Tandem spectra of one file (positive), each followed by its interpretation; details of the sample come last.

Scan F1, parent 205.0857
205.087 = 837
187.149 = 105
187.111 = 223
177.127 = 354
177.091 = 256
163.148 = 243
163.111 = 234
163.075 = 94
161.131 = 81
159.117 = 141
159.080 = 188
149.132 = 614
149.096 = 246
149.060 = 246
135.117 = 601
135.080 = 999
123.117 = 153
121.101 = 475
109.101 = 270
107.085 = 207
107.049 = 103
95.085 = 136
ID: Ion formula C12H13O3+; adduct and structure open. Observed at 20.0 min.

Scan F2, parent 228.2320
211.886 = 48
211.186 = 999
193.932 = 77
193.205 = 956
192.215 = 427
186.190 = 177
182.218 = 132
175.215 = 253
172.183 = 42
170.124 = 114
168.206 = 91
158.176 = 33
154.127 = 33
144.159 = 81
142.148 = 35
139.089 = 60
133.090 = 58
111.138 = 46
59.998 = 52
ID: Best ion formula, uncertain: C14H30NO+. A better scan would help confirm this. Observed at 20.2 min.

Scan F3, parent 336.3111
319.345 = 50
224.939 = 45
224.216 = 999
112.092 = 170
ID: Ion formula C19H38N5+; adduct and structure open. A better scan would help confirm this. Much of the strong signal is not assigned to this ion. Observed at 24.6 min.

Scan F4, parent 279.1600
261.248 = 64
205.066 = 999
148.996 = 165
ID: Ion formula C16H23O4+; adduct and structure open. A better scan would help confirm this. Much of the strong signal is not assigned to this ion. Observed at 23.4 min.

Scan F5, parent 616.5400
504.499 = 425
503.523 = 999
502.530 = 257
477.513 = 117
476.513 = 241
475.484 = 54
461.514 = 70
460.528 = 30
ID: Reads as inorganic or metal-containing ion. A better scan would help confirm this. Estimated probability 0.75. Observed at 23.1 min.

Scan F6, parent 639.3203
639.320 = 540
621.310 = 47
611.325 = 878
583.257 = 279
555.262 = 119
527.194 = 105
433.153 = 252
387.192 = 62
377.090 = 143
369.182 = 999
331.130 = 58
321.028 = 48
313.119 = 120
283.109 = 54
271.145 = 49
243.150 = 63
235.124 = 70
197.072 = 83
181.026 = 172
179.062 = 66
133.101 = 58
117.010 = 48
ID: Candidate ion formulas, none certain: C42H43N2O4+, score 0.21. Precursor loses CO to 611.325, C4H8 to 583.257. Low-mass fragments fit 133.101 C10H13+. Observed at 22.1 min.

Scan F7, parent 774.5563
255.231 = 999 <C16H31O2+>
133.086 = 118 <C6H13O3+>
ID: Tentatively CCCCCCCCCCCCCC(=O)OCCOCCOCCOCCOCCOCCOCCOCCOCCOCCOCCOCCO or a related isomer (C38H76O14, [M+NH4]+). Estimated probability 0.51. Observed at 20.2 min.
Candidates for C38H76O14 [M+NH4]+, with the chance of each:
CCCCCCCCCCCCCC(=O)OCCOCCOCCOCCOCCOCCOCCOCCOCCOCCOCCOCCO 0.33
none of these 0.67

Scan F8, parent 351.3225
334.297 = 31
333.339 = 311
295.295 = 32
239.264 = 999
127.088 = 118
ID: Best ion formula, uncertain: C19H39N6+. A better scan would help confirm this. Much of the strong signal is not assigned to this ion. Observed at 23.8 min.

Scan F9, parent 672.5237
613.345 = 34
489.353 = 116
309.278 = 54 <C20H37O2+>
184.072 = 102
177.111 = 267 <C8H17O4+>
133.086 = 999 <C6H13O3+>
131.070 = 53 <C6H11O3+>
117.091 = 127 <C6H13O2+>
111.116 = 38
103.039 = 40
97.101 = 56 <C7H13+>
ID: Tentatively CCCCCCCCCCCCCCOCCOCCOCCOCCOCCOCCOCCOCCOCCOCCO or a related isomer (C34H70O11, [M+NH4]+). Estimated probability 0.52. Observed at 23.5 min.
Candidates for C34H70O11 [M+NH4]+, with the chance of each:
CCCCCCCCCCCCCCOCCOCCOCCOCCOCCOCCOCCOCCOCCOCCO 0.41
none of these 0.59

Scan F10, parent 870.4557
853.429 = 63 <C54H61O9+ (loss of NH3)>
609.319 = 245 <C39H45O6+>
569.288 = 286 <C36H41O6+>
457.236 = 53 <C30H33O4+>
419.220 = 46 <C27H31O4+>
325.179 = 635 <C21H25O3+>
307.262 = 160 <C20H35O2+>
285.148 = 521 <C18H21O3+>
191.106 = 80 <C12H15O2+>
173.095 = 201 <C12H13O+>
135.080 = 999 <C9H11O+>
133.086 = 33
133.064 = 160 <C9H9O+>
107.049 = 58 <C7H7O+>
ID: C54H64NO9+; most likely C54H60O9 as [M+NH4]+. No structure assigned. Estimated probability 0.82. Observed at 22.7 min.
Candidates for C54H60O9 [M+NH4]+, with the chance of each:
CC1(C)c2ccc(cc2)OCC(O)COc2ccc(cc2)C(C)(C)c2ccc(cc2)OCC(O)COc2ccc(cc2)C(C)(C)c2ccc(cc2)OCC(O)COc2ccc1cc2 0.16
CC(C)(c1ccc(O)cc1)c1ccc(OCC(O)COc2ccc(C(C)(C)c3ccc(OCC(O)COc4ccc(C(C)(C)c5ccc(OCC6CO6)cc5)cc4)cc3)cc2)cc1 (in silico) 0.06
C=C(C)c1ccccc1OCC(O)COc1ccc(C(C)(C)c2ccc(OCC(O)COc3ccc(C(C)(C)c4ccc(OCC(O)COc5ccccc5)cc4)cc3)cc2)cc1 (in silico) 0.03
none of these 0.75

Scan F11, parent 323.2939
306.200 = 46
305.286 = 999 <C21H37O+ (loss of H2O)>
287.287 = 217
281.308 = 70
267.299 = 72
265.282 = 218
263.312 = 53
253.289 = 55 <C18H37+ (loss of C3H2O2)>
235.215 = 31
221.172 = 37
211.250 = 41
197.174 = 46
191.195 = 59
181.194 = 47 <C13H25+ (loss of C8H14O2)>
177.221 = 48
167.145 = 31
165.120 = 90
151.136 = 68
141.171 = 31
137.181 = 42
123.089 = 84
109.109 = 79
ID: C21H39O2+; most likely C21H38O2 as [M+H]+. No structure assigned. Estimated probability 0.77. Observed at 22.7 min.

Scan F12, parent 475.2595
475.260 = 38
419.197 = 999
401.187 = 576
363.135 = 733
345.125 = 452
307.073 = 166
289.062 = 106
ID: Candidate ion formulas, none certain: C34H35O2+, score 0.44; C29H35N2O4+, score 0.25. Precursor loses C4H8 to 419.197. Observed at 25.0 min.

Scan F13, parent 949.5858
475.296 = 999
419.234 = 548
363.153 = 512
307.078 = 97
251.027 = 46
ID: Best ion formula, uncertain: C56H87O8P2+. A better scan would help confirm this. Estimated probability 0.64. Observed at 21.3 min.

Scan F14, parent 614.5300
614.535 = 999 <C36H72NO6+ (precursor)>
599.512 = 8
503.417 = 38
502.410 = 83 <C28H56NO6+ (loss of C8H16)>
501.415 = 20 <C29H57O6+ (loss of C7H15N)>
476.406 = 23
475.399 = 42 <C27H55O6+ (loss of C9H17N)>
460.412 = 36
140.143 = 152
ID: Best ion formula, uncertain: C36H72NO6+. A better scan would help confirm this. Estimated probability 0.57. Observed at 22.3 min.

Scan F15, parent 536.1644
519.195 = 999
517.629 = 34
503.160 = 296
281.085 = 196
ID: Reads as siloxane background ion. A better scan would help confirm this. Estimated probability 0.93. Observed at 22.8 min.

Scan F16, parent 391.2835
391.278 = 999
359.256 = 128 <C23H35O3+ (loss of CH4O)>
309.201 = 115
289.177 = 162
277.177 = 129
245.150 = 117
191.179 = 100 <C14H23+>
167.001 = 225
151.148 = 145 <C11H19+>
149.132 = 149 <C11H17+>
149.059 = 171 <C9H9O2+>
149.023 = 684 <C8H5O3+>
148.990 = 198
137.132 = 153 <C10H17+>
137.096 = 110 <C9H13O+>
123.117 = 260 <C9H15+>
123.080 = 116 <C8H11O+>
121.101 = 104 <C9H13+>
111.117 = 92 <C8H15+>
109.101 = 314 <C8H13+>
97.101 = 131 <C7H13+>
95.085 = 186 <C7H11+>
ID: Best ion formula, uncertain: C24H39O4+. Estimated probability 0.80. Observed at 21.9 min.

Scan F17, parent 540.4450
309.278 = 91
229.143 = 153 <C12H21O4+>
177.112 = 192
133.086 = 999
117.091 = 75 <C6H13O2+>
111.117 = 42 <C8H15+>
103.039 = 93 <C4H7O3+>
97.101 = 72 <C7H13+>
ID: C28H62NO8+; most likely C28H58O8 as [M+NH4]+. No structure assigned. A better scan would help confirm this. Estimated probability 0.91. Observed at 24.5 min.
Candidates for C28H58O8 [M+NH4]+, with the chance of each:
CCCCCCCCCCCCCCOCCOCCOCCOCCOCCOCCOCCO 0.48
none of these 0.52

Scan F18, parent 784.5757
309.278 = 999 <C20H37O2+>
184.073 = 31
133.086 = 119 <C6H13O3+>
ID: C40H82NO13+; most likely C40H78O13 as [M+NH4]+. No structure assigned. Estimated probability 0.83. Observed at 25.2 min.
Candidates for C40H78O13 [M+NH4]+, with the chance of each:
CCCCCCCCC=CCCCCCCCC(=O)OCCOCCOCCOCCOCCOCCOCCOCCOCCOCCOCCO (in silico) 0.18
none of these 0.82

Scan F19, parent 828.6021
309.278 = 999 <C20H37O2+>
133.086 = 130 <C6H13O3+>
ID: Tentatively CCCCCCCCC=CCCCCCCCC(=O)OCCOCCOCCOCCOCCOCCOCCOCCOCCOCCOCCOCCO or a related isomer (C42H82O14, [M+NH4]+). Estimated probability 0.51. Observed at 24.9 min.
Candidates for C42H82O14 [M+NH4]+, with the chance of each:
CCCCCCCCC=CCCCCCCCC(=O)OCCOCCOCCOCCOCCOCCOCCOCCOCCOCCOCCOCCO 0.36
CCCCCCCCC=CCCCCCCCC(=O)C(O)COCCOCCOCCOCCOCCOCCOCCOCCOCCOCCOCCO 0.13
none of these 0.51

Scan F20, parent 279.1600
149.023 = 999 <C8H5O3+ (loss of C8H18O)>
ID: Tentatively Dibutyl phthalate, CCCCOC(=O)c1ccccc1C(=O)OCCCC or a related isomer (C16H22O4, [M+H]+). Estimated probability 0.52. Observed at 24.4 min.
Candidates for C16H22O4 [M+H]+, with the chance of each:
Dibutyl phthalate, CCCCOC(=O)c1ccccc1C(=O)OCCCC 0.52
Diisobutyl phthalate, CC(C)COC(=O)c1ccccc1C(=O)OCC(C)C 0.07
MEHP, CCCCC(CC)COC(=O)c1ccccc1C(=O)O 0.05
none of these 0.36

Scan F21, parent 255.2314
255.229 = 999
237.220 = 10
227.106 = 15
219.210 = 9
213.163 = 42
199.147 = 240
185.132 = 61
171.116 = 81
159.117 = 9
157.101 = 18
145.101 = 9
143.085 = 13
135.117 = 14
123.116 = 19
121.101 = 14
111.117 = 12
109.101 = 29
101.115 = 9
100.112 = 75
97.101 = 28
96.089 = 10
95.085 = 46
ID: C16H31O2+; most likely C16H30O2 as [M+H]+. No structure assigned. Observed at 22.8 min.

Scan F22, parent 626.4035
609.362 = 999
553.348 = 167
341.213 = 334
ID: Ion formula C37H56NO7+; adduct and structure open. A better scan would help confirm this. Observed at 23.5 min.

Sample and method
Organism: Homo sapiens
Mass spectrometer: LTQ Orbitrap Velos
Method: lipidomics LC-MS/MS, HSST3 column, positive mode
Treatment: icMERS-CoV infection
Time: 36 h
Material: primary lung fibroblasts
Study: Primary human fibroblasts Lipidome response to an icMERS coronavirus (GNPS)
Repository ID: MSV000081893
